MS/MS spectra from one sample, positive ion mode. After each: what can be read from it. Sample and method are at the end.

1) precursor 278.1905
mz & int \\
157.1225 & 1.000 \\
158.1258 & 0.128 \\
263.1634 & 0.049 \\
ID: Best ion formula, uncertain: C20H24N+. This scan alone may not settle the call. Much of the strong signal is not assigned to this ion. RT = 484 s

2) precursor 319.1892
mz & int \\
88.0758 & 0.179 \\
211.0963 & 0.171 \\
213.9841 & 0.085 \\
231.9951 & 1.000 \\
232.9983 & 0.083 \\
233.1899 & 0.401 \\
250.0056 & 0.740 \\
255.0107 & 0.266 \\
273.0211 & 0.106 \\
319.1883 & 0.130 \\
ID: Ion formula C19H27O4+; adduct and structure open. This scan alone may not settle the call. Much of the strong signal is not assigned to this ion. RT = 508 s

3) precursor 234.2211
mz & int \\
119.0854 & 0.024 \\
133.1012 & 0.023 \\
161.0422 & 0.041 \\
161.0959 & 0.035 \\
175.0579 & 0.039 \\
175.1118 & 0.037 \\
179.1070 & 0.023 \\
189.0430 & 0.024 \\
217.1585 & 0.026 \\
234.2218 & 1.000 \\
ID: Best ion formula, uncertain: C16H28N+. The call may need more than this one scan. RT = 516 s

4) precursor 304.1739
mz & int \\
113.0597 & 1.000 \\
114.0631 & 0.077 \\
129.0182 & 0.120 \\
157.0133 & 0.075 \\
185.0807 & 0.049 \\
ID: [M+NH4]+ of C14H22O6; best candidate, uncertain: C=C(C)C(=O)OCCOCCOCCOC(=O)C(=C)C. Class: Carboxylic acids and derivatives. RT = 518 s.
Possible structures for C14H22O6 [M+NH4]+ (probability): C=C(C)C(=O)OCCOCCOCCOC(=O)C(=C)C 56%; not listed 44%
Peak formulas, by exact mass: m/z 113.0597 C6H9O2+; m/z 129.0182 C5H5O4+; m/z 157.0133 C6H5O5+; m/z 185.0807 C9H13O4+

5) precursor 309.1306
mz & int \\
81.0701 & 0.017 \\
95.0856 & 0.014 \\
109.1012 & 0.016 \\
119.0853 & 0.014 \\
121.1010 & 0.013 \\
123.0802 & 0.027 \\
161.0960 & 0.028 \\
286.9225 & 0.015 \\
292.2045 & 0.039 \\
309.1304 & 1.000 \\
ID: Best ion formula, uncertain: C14H22NaO6+. This scan alone may not settle the call. RT = 517 s.
Peak formulas, by exact mass: m/z 81.0701 C6H9+; m/z 95.0856 C7H11+; m/z 109.1012 C8H13+; m/z 119.0853 C9H11+; m/z 121.1010 C9H13+; m/z 123.0802 C8H11O+; m/z 161.0960 C11H13O+; m/z 309.1304 C14H22NaO6+ (precursor)

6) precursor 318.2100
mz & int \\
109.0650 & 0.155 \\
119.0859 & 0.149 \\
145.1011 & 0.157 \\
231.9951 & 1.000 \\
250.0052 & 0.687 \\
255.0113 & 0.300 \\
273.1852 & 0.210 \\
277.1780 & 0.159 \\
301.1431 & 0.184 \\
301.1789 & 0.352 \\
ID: No formula scored well. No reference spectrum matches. RT = 500 s

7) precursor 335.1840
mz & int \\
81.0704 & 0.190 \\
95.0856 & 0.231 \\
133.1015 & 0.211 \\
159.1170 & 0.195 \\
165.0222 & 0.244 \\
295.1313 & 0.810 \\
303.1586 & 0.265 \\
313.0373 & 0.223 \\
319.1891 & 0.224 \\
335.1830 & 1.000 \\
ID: Best ion formula, uncertain: C19H27O5+. RT = 500 s.
Peak formulas, by exact mass: m/z 81.0704 C6H9+; m/z 95.0856 C7H11+; m/z 133.1015 C10H13+; m/z 159.1170 C12H15+; m/z 303.1586 C18H23O4+ (CH4O lost); m/z 335.1830 C19H27O5+ (precursor)

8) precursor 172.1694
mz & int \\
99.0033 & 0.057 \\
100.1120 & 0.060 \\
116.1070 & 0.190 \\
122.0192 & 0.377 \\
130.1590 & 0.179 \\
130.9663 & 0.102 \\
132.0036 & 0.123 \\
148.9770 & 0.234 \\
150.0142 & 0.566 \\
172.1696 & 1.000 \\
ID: Best ion formula, uncertain: C10H22NO+. Much of the strong signal is not assigned to this ion. RT = 499 s

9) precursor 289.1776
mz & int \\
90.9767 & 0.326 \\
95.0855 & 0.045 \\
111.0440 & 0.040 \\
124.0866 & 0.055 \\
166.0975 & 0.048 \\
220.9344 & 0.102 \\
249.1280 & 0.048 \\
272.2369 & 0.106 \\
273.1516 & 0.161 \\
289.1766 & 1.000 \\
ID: Best ion formula, uncertain: C16H26NaO3+. This ion alone may not settle the call. RT = 485 s

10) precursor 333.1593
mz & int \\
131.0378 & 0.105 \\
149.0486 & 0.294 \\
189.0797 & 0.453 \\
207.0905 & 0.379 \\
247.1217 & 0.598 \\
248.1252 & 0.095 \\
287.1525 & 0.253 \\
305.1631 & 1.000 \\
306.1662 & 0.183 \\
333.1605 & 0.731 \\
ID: Ion C21H21N2O2+, likely [M+H]+ of C21H20N2O2; structure open. RT = 479 s.
Peak formulas, by exact mass: m/z 189.0797 C11H11NO2+•; m/z 207.0905 C14H11N2+; m/z 247.1217 C17H15N2+ (C4H6O2 lost); m/z 287.1525 C20H19N2+ (CH2O2 lost); m/z 305.1631 C20H21N2O+ (CO lost); m/z 333.1605 C21H21N2O2+ (precursor)

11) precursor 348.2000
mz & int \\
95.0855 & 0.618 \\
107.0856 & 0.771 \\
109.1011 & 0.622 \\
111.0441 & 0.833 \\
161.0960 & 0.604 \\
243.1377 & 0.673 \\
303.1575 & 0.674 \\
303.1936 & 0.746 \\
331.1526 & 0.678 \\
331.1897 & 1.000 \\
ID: By mass alone: 109.1011 C8H13+, 107.0856 C8H11+, 95.0855 C7H11+. No formula scored well. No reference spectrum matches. RT = 498 s

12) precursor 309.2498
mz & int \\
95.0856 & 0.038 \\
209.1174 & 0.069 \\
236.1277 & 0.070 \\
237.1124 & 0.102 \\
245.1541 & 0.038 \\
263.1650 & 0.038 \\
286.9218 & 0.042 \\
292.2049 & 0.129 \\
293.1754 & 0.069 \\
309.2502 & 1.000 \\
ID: Best ion formula, uncertain: C16H34N2NaO2+. This ion alone may not settle the call. RT = 493 s

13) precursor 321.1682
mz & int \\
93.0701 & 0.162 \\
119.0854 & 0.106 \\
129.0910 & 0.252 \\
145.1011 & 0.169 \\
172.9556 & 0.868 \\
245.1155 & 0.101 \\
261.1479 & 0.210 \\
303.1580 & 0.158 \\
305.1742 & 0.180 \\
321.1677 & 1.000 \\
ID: Best ion formula, uncertain: C18H25O5+. RT = 487 s.
Peak formulas, by exact mass: m/z 93.0701 C7H9+; m/z 119.0854 C9H11+; m/z 129.0910 C7H13O2+; m/z 145.1011 C11H13+; m/z 261.1479 C16H21O3+ (C2H4O2 lost); m/z 303.1580 C18H23O4+ (H2O lost); m/z 321.1677 C18H25O5+ (precursor)

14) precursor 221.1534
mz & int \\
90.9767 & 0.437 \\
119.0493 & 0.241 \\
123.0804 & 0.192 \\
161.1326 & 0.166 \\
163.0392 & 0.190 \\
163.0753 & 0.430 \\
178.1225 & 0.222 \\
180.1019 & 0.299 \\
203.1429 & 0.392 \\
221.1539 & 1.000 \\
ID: Ion C14H21O2+, likely [M+H]+ of C14H20O2; structure open. RT = 490 s.
Peak formulas, by exact mass: m/z 119.0493 C8H7O+; m/z 123.0804 C8H11O+ (C6H10O lost); m/z 161.1326 C12H17+ (C2H4O2 lost); m/z 163.0753 C10H11O2+ (C4H10 lost); m/z 203.1429 C14H19O+ (H2O lost); m/z 221.1539 C14H21O2+ (precursor)

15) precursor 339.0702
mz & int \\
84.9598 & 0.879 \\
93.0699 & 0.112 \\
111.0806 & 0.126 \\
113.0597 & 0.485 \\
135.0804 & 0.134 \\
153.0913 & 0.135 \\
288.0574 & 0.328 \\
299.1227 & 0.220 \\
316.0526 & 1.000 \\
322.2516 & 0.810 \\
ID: By mass alone: 93.0699 C7H9+. No formula scored well. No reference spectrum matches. RT = 510 s

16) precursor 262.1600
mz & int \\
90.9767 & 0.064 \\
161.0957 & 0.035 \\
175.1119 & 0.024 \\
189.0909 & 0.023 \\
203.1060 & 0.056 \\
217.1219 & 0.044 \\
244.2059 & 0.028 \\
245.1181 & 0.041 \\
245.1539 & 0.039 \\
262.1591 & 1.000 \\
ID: No formula scored well. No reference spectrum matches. RT = 489 s

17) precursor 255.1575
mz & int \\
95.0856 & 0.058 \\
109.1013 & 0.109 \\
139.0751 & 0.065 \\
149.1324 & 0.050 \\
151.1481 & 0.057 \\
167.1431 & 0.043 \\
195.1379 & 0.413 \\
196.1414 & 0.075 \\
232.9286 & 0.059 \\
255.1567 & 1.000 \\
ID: Losses from the precursor: C2H4O2 to 195.1379. Tentative formulas, best first: C14H23O4+, score 0.56. The first would be C14H22O4 as [M+H]+. Under C14H23O4+: assigned ions: 195.1379 C12H19O2+, 167.1431 C11H19O+, 151.1481 C11H19+, 149.1324 C11H17+, 139.0751 C8H11O2+, 109.1013 C8H13+, 95.0856 C7H11+. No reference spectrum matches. RT = 505 s

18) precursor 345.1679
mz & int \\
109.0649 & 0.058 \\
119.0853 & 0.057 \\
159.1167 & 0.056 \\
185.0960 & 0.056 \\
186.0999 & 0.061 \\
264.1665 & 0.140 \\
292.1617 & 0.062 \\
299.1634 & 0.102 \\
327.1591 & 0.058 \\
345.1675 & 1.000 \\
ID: Best ion formula, uncertain: C20H25O5+. RT = 488 s.
Peak formulas, by exact mass: m/z 109.0649 C7H9O+; m/z 119.0853 C9H11+; m/z 159.1167 C12H15+; m/z 185.0960 C13H13O+; m/z 299.1634 C19H23O3+ (CH2O2 lost); m/z 327.1591 C20H23O4+ (H2O lost); m/z 345.1675 C20H25O5+ (precursor)

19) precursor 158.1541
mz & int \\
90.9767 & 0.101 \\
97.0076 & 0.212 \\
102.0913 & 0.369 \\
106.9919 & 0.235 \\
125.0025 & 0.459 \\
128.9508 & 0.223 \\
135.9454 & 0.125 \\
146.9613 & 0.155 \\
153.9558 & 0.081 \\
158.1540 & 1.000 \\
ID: Best ion formula, uncertain: C9H20NO+. Much of the strong signal is not assigned to this ion. RT = 498 s

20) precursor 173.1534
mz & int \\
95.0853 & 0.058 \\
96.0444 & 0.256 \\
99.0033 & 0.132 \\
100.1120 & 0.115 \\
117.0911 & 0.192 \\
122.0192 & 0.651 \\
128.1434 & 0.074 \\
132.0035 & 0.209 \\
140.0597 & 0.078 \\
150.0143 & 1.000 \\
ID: Ion C10H21O2+, likely [M+H]+ of C10H20O2; structure open. Much of the strong signal is not assigned to this ion. RT = 477 s

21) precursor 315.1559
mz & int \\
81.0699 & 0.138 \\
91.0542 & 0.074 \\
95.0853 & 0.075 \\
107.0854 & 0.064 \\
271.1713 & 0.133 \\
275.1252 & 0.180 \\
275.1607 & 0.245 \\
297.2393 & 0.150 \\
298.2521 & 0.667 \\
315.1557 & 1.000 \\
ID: Best ion formula, uncertain: C14H28KO5+. This ion alone may not settle the call. RT = 517 s

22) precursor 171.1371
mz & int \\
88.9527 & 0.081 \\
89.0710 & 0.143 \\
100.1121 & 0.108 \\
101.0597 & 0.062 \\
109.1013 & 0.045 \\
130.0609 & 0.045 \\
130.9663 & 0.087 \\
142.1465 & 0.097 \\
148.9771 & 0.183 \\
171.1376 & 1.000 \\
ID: Best ion formula, uncertain: C10H19O2+. This scan alone may not settle the call. RT = 507 s

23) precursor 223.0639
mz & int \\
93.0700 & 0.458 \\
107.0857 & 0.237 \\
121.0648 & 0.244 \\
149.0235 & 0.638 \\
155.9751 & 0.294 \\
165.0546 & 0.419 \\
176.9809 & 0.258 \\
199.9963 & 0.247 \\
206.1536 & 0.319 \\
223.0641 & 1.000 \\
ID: By mass alone: 107.0857 C8H11+, 93.0700 C7H9+. No formula scored well. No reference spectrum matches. RT = 489 s

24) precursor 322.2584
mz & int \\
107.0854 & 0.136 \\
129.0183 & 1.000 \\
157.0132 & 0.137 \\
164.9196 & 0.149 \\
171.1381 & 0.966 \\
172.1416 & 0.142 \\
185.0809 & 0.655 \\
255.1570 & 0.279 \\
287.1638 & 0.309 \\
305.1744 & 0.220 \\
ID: Best ion formula, uncertain: C16H36NO5+. RT = 513 s

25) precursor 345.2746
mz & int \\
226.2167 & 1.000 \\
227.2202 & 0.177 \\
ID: Likely CCCCCCCCCCCC(=O)NCCN(CCO)CC(=O)O or a close isomer (C18H36N2O4, [M+H]+). RT = 501 s.
Possible structures for C18H36N2O4 [M+H]+ (probability): CCCCCCCCCCCC(=O)NCCN(CCO)CC(=O)O 70%; not listed 30%
Peak formulas, by exact mass: m/z 226.2167 C14H28NO+

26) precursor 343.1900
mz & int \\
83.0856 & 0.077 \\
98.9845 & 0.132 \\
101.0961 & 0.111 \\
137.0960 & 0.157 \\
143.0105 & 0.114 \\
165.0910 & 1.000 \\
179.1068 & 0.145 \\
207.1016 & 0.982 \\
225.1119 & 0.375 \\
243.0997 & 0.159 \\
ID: Best ion formula, uncertain: C21H27O4+. RT = 492 s.
Peak formulas, by exact mass: m/z 83.0856 C6H11+; m/z 101.0961 C6H13O+; m/z 137.0960 C9H13O+; m/z 165.0910 C10H13O2+; m/z 179.1068 C11H15O2+; m/z 207.1016 C12H15O3+; m/z 225.1119 C12H17O4+

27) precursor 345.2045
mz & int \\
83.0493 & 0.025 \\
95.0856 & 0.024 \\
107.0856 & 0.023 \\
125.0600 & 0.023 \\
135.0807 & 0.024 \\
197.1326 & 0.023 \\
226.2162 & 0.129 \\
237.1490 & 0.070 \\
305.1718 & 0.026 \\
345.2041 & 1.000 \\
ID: Best ion formula, uncertain: C21H29O4+. Class: Steroids and steroid derivatives. RT = 504 s.
Possible structures for C21H28O4 [M+H]+ (probability): Formebolone, CC12C=C(C=O)C(=O)C=C1CCC1C2C(O)CC2(C)C1CCC2(C)O 46%; not listed 54%
Peak formulas, by exact mass: m/z 83.0493 C5H7O+; m/z 95.0856 C7H11+; m/z 107.0856 C8H11+; m/z 125.0600 C7H9O2+; m/z 135.0807 C9H11O+; m/z 197.1326 C15H17+; m/z 237.1490 C14H21O3+; m/z 345.2041 C21H29O4+ (precursor)

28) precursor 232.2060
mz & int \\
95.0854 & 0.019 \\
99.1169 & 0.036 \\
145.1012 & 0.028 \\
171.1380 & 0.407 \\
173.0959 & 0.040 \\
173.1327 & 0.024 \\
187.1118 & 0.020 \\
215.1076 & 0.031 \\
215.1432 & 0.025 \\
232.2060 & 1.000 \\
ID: By mass alone: 173.1327 C13H17+, 145.1012 C11H13+, 99.1169 C7H15+. No formula scored well. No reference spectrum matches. RT = 505 s

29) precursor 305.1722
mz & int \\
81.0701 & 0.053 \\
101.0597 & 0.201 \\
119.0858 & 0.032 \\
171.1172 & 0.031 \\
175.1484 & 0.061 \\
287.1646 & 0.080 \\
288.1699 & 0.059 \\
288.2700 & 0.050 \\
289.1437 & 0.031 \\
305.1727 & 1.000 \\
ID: Best ion formula, uncertain: C16H26NaO4+. RT = 491 s.
Peak formulas, by exact mass: m/z 81.0701 C6H9+; m/z 101.0597 C5H9O2+; m/z 119.0858 C9H11+; m/z 171.1172 C13H15+; m/z 175.1484 C13H19+; m/z 288.1699 C16H25NaO3+•; m/z 305.1727 C16H26NaO4+ (precursor)

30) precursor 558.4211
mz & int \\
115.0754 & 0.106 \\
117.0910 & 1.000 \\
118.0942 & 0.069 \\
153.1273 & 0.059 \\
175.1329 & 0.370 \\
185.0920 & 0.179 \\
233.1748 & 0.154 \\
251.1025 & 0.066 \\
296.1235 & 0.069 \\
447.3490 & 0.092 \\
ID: [M+NH4]+ of C27H56O10; best candidate, uncertain: PPG (9), CC(O)COC(C)COC(C)COC(C)COC(C)COC(C)COC(C)COC(C)COC(C)CO. Class: Organooxygen compounds. RT = 497 s.
Possible structures for C27H56O10 [M+NH4]+ (probability): PPG (9), CC(O)COC(C)COC(C)COC(C)COC(C)COC(C)COC(C)COC(C)COC(C)CO 64%; not listed 36%
Peak formulas, by exact mass: m/z 115.0754 C6H11O2+; m/z 117.0910 C6H13O2+; m/z 153.1273 C10H17O+; m/z 175.1329 C9H19O3+; m/z 233.1748 C12H25O4+

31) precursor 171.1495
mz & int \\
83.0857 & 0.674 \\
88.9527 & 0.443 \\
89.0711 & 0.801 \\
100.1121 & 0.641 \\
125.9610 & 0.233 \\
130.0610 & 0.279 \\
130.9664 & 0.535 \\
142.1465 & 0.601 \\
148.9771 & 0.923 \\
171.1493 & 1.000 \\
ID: Ion C9H19N2O+, likely [M+H]+ of C9H18N2O; structure open. RT = 493 s.
Possible structures for C9H18N2O [M+H]+ (probability): 2-amino-N-cyclohexylpropanamide, CC(N)C(=O)NC1CCCCC1 20%; 1-Cyclohexyl-3-ethylurea, CCNC(=O)NC1CCCCC1 8%; not listed 72%
Peak formulas, by exact mass: m/z 83.0857 C6H11+ (C3H8N2O lost); m/z 89.0711 C3H9N2O+ (C6H10 lost); m/z 100.1121 C6H14N+ (C3H5NO lost); m/z 171.1493 C9H19N2O+ (precursor)

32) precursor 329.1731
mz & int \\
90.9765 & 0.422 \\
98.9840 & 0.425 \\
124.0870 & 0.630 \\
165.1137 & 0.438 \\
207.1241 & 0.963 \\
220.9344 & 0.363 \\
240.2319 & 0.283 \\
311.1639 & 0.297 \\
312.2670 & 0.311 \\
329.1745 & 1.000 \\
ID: Best ion formula, uncertain: C20H25O4+. This scan alone may not settle the call. RT = 510 s

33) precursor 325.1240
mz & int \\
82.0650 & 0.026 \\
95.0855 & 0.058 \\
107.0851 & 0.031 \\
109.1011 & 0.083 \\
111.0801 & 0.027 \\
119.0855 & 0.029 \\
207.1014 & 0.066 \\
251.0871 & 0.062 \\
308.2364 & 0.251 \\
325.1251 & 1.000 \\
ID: Best ion formula, uncertain: C14H22NaO7+. RT = 507 s.
Peak formulas, by exact mass: m/z 95.0855 C7H11+; m/z 107.0851 C8H11+; m/z 109.1011 C8H13+; m/z 111.0801 C7H11O+; m/z 119.0855 C9H11+; m/z 207.1014 C12H15O3+; m/z 325.1251 C14H22NaO7+ (precursor)

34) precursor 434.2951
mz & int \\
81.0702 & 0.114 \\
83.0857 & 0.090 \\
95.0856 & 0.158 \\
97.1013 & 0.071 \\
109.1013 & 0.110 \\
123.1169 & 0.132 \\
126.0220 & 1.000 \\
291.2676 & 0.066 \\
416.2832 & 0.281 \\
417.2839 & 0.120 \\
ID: A weak lead: FA 20:1;O amide of taurine, C22H43NO5S, [M+H]+. RT = 485 s.
Peak formulas, by exact mass: m/z 81.0702 C6H9+; m/z 83.0857 C6H11+; m/z 95.0856 C7H11+; m/z 97.1013 C7H13+; m/z 109.1013 C8H13+; m/z 123.1169 C9H15+; m/z 126.0220 C2H8NO3S+; m/z 291.2676 C20H35O+; m/z 416.2832 C22H42NO4S+ (H2O lost)

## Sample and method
Source given for the study: environmental samples
Mass spectrometer: Q Exactive
Preparation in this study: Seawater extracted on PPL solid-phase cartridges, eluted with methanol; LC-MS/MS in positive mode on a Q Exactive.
This injection: material: seawater dissolved organic matter; extract: PPL solid-phase extraction; method: positive mode
Title: Marine DOM Hawaii K-Bay Survey
Accession: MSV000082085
